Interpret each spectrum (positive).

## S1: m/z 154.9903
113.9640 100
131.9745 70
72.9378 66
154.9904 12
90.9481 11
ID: Reads as inorganic or metal-containing ion. Estimated probability 0.80. Eluted at 11.7 min.

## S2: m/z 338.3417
338.3418 100 precursor
83.0861 62 C6H11+
97.1016 60 C7H13+
69.0706 53 C5H9+
57.0707 41 C4H9+
321.3153 34
95.0860 33 C7H11+
81.0705 31 C6H9+
111.1172 31 C8H15+
303.3044 30
71.0862 29 C5H11+
109.1015 25 C8H13+
135.1170 25 C10H15+
114.0917 24 C6H12NO+
121.1015 24 C9H13+
149.1326 22 C11H17+
85.1017 20 C6H13+
100.0762 20 C5H10NO+
111.0808 18 C7H11O+
55.0550 17 C4H7+
97.0652 15 C6H9O+
123.1172 14 C9H15+
128.1071 14 C7H14NO+
93.0703 13 C7H9+
107.0858 13 C8H11+
125.0965 12 C8H13O+
67.0549 12 C5H7+
163.1484 11 C12H19+
ID: Ion C22H44NO+, likely [M+H]+ of C22H43NO; structure open. Likely class: Fatty Acyls. Estimated probability 0.96. Eluted at 11.6 min.

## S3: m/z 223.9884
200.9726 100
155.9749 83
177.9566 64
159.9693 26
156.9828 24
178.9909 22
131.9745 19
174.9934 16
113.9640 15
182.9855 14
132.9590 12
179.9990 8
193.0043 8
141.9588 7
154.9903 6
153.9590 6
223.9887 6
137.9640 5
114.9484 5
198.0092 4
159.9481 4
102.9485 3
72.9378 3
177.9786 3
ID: Reads as inorganic or metal-containing ion. Estimated probability 0.80. Eluted at 11.7 min.

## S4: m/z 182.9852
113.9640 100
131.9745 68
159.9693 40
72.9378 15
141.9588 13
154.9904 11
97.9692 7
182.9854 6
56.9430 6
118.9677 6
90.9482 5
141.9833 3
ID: Reads as inorganic or metal-containing ion. Estimated probability 0.80. Eluted at 11.6 min.

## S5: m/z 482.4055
89.0602 100
133.0862 67
283.1752 57 C12H27O7+
177.1122 20
107.0706 6 C4H11O3+
130.0866 5
239.1490 4 C10H23O6+
71.0861 4
57.0707 3
195.1228 3
87.0445 2
85.1017 2
ID: Ion C25H56NO7+, likely [M+NH4]+ of C25H52O7; structure open. Likely class: Organooxygen compounds. Estimated probability 0.88. Eluted at 11.7 min.
Ranked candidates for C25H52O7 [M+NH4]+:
CCCCCCCCCCCCCOCCOCCOCCOCCOCCOCCO: 0.27
CCCCCCCCCCCC(C)OCCOCCOCCOCCOCCOCCO (in silico): 0.08
other: 0.65

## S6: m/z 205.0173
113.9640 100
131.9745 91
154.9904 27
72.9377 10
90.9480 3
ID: Reads as inorganic or metal-containing ion. Estimated probability 0.80. Eluted at 11.7 min.

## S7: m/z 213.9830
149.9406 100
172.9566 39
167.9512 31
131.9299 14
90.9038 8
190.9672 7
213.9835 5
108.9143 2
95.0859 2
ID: Reads as inorganic or metal-containing ion. Estimated probability 0.80. Eluted at 11.7 min.

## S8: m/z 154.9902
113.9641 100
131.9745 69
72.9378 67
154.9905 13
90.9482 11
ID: Reads as inorganic or metal-containing ion. Estimated probability 0.80. Eluted at 11.6 min.

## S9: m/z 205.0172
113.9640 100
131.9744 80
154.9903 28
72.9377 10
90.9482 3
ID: Reads as inorganic or metal-containing ion. Estimated probability 0.80. Eluted at 11.6 min.

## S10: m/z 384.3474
338.3419 100
321.3149 36
83.0860 34 C6H11+
69.0706 28 C5H9+
97.1015 28 C7H13+
303.3037 21
95.0861 20 C7H11+
111.1173 18 C8H15+
57.0707 18 C4H9+
71.0862 17 C5H11+
81.0704 17 C6H9+
135.1174 17 C10H15+
109.1019 13 C8H13+
85.1016 13 C6H13+
114.0915 13 C6H12NO+
121.1014 12 C9H13+
100.0760 11 C5H10NO+
149.1326 10 C11H17+
123.1169 9 C9H15+
128.1071 9 C7H14NO+
111.0806 8 C7H11O+
125.0963 8 C8H13O+
70.1039 7
97.0651 7 C6H9O+
93.0704 6 C7H9+
67.0549 6 C5H7+
55.0549 6 C4H7+
86.0606 6 C4H8NO+
ID: Ion C23H46NO3+, likely [M+H]+ of C23H45NO3; structure open. Estimated probability 0.98. Eluted at 11.6 min.

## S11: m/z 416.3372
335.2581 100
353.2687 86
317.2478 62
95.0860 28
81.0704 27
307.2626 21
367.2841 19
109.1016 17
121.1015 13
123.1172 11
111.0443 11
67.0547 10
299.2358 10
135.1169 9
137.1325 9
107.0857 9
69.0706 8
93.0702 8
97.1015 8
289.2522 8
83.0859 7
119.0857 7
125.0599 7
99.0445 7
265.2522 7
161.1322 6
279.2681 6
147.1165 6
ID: Ion C23H46NO5+, likely [M+NH4]+ of C23H42O5; structure open. Eluted at 11.7 min.

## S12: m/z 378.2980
378.2986 100 precursor
332.2926 91 C20H39NNaO+ (loss of CH2O2)
87.0446 61 C4H7O2+
57.0707 7 C4H9+
69.0707 5 C5H9+
95.0860 4 C7H11+
83.0862 4 C6H11+
81.0706 4 C6H9+
71.0862 3
97.1018 3
85.1018 3
117.0550 3
109.1018 3
89.0604 3
55.0550 2
349.3470 2
323.0231 2
ID: Ion formula probably C21H41NNaO3+. This scan alone may not settle the call. Estimated probability 0.89. Eluted at 11.6 min.

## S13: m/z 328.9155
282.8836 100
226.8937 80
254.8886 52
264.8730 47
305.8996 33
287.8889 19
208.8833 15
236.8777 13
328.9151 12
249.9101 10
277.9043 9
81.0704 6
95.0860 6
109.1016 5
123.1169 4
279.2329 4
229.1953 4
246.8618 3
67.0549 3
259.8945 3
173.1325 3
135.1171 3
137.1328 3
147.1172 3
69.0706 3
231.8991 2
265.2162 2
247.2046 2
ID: Reads as inorganic or metal-containing ion. Estimated probability 0.80. Eluted at 11.7 min.

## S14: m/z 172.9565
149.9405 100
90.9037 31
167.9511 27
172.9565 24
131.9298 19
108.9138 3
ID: Reads as inorganic or metal-containing ion. Estimated probability 0.80. Eluted at 11.6 min.

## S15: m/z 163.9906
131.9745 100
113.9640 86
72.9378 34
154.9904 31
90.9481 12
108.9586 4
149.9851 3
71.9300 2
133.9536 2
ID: Reads as inorganic or metal-containing ion. Estimated probability 0.80. Eluted at 11.6 min.

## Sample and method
Source given for the study: environmental samples
Preparation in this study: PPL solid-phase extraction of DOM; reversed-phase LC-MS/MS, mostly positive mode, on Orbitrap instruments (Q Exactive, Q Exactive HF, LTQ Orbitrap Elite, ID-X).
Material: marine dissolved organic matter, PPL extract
Extract: PPL solid-phase extraction
Method: laboratory 7
Dataset: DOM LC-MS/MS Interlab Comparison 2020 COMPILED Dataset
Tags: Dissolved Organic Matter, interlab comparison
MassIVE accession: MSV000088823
